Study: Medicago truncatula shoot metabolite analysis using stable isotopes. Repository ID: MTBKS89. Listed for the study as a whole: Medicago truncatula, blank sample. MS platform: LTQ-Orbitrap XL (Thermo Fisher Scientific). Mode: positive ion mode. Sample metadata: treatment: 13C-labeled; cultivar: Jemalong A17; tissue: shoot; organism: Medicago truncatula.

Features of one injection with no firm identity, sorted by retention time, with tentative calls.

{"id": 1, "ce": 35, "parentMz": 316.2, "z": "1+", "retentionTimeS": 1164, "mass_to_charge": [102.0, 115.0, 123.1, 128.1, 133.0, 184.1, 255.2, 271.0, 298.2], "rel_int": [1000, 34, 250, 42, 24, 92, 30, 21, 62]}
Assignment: Tentative composition C16H30NO5+. The call may need more than this one scan.

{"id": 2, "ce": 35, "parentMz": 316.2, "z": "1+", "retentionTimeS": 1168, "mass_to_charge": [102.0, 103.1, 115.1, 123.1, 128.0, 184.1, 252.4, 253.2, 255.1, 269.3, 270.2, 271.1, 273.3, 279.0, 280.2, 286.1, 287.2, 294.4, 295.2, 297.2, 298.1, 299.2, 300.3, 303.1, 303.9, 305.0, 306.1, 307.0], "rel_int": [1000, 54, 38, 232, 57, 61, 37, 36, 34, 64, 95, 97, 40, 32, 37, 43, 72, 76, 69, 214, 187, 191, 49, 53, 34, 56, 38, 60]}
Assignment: Tentative composition C16H30NO5+. The call may need more than this one scan. (p = 0.82)

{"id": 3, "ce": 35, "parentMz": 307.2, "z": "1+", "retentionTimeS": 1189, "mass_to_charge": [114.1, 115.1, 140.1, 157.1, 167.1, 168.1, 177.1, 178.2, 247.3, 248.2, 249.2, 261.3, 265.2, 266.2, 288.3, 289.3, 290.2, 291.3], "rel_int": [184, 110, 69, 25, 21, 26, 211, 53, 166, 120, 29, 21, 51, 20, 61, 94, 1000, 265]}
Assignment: Tentative composition C15H23N4O3+. The call may need more than this one scan.

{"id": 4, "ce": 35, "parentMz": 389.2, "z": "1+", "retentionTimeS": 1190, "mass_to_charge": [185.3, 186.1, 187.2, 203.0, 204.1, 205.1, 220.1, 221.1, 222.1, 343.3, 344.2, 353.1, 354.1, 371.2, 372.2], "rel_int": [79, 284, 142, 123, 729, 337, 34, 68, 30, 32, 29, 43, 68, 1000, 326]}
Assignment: Tentative composition C22H29O6+. The call may need more than this one scan.

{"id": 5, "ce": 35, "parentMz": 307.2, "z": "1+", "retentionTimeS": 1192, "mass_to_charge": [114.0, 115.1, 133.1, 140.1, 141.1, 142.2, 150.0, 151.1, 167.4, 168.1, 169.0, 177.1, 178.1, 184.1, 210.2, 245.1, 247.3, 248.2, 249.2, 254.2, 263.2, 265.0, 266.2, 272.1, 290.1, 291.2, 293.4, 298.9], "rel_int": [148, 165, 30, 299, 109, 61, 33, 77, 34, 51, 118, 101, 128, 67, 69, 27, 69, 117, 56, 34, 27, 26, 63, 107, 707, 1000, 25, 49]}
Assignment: Tentative composition C15H23N4O3+. The call may need more than this one scan.

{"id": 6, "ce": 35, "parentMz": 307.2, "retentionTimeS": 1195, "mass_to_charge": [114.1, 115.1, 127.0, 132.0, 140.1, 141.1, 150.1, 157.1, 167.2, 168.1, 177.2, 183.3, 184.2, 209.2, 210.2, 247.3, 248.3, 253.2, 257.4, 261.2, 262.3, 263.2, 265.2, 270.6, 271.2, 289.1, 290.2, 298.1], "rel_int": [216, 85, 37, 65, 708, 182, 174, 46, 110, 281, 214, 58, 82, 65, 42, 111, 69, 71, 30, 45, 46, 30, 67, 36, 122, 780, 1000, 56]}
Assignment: Tentative composition C15H23N4O3+. The call may need more than this one scan. The spectrum may be mixed.

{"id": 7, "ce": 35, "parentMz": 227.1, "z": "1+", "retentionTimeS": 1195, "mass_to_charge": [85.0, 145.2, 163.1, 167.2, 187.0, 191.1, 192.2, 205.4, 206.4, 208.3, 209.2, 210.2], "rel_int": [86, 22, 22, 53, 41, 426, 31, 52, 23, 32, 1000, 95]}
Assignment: Tentative composition C12H19O4+. The call may need more than this one scan.

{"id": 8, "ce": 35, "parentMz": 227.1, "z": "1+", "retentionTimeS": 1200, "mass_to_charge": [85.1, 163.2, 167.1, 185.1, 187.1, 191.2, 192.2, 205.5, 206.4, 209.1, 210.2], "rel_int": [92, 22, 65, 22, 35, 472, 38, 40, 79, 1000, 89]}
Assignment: Tentative composition C12H19O4+. The call may need more than this one scan.

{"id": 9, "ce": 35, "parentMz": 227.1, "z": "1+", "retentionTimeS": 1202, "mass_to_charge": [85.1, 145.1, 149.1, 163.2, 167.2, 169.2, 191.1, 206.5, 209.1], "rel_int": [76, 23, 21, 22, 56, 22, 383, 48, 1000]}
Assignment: Tentative composition C12H19O4+. The call may need more than this one scan.

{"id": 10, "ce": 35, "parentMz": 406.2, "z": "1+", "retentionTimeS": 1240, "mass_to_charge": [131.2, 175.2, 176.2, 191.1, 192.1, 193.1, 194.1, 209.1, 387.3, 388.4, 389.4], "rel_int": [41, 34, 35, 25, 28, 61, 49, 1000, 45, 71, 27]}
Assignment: Tentative composition C18H32NO9+. The call may need more than this one scan. (p = 0.70)

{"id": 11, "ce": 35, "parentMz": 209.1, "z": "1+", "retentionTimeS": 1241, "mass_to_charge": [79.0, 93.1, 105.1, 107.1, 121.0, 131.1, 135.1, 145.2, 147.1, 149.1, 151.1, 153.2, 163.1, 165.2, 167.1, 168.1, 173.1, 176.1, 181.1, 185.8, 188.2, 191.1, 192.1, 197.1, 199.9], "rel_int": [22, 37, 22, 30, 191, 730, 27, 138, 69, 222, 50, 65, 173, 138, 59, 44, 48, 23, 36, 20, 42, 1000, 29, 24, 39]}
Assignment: Tentative composition C12H17O3+. The call may need more than this one scan.

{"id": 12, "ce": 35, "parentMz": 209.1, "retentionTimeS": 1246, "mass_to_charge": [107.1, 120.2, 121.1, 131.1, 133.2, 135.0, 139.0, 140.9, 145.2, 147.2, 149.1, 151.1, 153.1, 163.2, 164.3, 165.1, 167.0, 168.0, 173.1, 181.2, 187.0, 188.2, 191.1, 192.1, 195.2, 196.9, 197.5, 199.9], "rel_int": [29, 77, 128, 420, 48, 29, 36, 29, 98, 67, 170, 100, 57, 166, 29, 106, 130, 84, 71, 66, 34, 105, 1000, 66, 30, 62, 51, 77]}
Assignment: Tentative composition C12H17O3+. The call may need more than this one scan.

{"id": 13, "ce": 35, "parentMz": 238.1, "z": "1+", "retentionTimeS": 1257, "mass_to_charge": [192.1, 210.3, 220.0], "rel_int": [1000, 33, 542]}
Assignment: Tentative composition C11H12NO5+. The call may need more than this one scan.

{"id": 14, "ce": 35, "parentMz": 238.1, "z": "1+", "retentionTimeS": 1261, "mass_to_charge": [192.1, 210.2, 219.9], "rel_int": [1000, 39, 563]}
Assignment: Tentative composition C11H12NO5+. The call may need more than this one scan.

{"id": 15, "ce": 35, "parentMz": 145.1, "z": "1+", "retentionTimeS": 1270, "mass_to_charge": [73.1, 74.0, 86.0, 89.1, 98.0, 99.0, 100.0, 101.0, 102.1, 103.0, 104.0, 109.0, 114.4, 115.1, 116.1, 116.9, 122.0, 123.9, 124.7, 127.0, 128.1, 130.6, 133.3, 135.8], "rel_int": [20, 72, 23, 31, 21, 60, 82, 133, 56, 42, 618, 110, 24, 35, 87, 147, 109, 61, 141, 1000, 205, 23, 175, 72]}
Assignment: Tentative composition C8H17O2+. The call may need more than this one scan.

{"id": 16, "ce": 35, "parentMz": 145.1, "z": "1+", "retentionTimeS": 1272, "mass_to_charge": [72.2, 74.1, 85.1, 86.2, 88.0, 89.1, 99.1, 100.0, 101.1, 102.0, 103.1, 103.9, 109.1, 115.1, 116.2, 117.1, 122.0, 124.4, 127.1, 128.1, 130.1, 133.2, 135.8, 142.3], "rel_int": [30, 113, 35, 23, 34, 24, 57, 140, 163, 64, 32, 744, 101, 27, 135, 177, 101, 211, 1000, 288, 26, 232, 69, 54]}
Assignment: Tentative composition C8H17O2+. The call may need more than this one scan.

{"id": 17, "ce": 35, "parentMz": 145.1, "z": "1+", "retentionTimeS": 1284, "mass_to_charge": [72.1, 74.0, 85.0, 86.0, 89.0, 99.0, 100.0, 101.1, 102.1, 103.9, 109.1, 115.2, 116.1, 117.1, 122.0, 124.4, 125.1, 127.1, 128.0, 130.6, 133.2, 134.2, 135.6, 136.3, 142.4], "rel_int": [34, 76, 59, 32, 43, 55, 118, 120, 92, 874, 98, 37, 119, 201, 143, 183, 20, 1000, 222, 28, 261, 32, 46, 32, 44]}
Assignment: Tentative composition C8H17O2+. The call may need more than this one scan.

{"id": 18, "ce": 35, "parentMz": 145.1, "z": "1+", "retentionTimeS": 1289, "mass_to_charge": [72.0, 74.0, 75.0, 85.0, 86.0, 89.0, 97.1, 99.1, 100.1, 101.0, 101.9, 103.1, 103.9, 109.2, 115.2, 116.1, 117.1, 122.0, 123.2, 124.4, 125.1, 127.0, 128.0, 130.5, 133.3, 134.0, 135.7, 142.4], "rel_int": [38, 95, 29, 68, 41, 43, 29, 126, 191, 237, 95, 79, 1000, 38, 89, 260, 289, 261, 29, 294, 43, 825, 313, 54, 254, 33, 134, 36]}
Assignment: Tentative composition C8H17O2+. The call may need more than this one scan.

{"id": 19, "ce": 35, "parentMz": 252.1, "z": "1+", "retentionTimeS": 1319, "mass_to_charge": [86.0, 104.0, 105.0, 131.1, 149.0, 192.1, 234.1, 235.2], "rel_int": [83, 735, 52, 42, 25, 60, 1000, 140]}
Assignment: Tentative composition C12H14NO5+. The call may need more than this one scan.
